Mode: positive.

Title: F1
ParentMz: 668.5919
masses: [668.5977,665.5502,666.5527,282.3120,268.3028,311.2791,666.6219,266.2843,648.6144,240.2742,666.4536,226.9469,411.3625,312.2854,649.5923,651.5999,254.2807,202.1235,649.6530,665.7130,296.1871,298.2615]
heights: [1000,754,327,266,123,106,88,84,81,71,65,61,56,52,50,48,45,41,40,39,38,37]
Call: Ion formula probably C44H78NO3+. This scan alone may not settle the call. Much of the strong signal is not assigned to this ion. It comes off at 642 s.

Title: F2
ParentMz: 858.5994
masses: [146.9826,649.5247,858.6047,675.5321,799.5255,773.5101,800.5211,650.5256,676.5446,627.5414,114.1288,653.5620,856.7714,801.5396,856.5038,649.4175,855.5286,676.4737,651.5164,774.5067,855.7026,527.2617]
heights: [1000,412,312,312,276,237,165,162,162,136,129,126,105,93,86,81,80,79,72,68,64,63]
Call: Tentatively the lipid PC 40:5 (C48H86NO8P, [M+Na]+). This scan alone may not settle the call. Confidence 0.68. It comes off at 643 s.

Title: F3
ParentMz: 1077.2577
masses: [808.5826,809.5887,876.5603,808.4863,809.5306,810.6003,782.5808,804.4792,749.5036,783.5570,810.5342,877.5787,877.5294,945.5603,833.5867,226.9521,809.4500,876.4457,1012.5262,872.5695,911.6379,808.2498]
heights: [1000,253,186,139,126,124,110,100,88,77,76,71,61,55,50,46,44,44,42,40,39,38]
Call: Reads as siloxane background ion. This scan alone may not settle the call. Confidence 0.93. It comes off at 644 s.

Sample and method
Source given for the study: animalia
Acquired on: maXis
Preparation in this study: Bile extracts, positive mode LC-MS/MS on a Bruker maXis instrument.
Method: positive mode LC-MS/MS, maXis
Material: bile
Project: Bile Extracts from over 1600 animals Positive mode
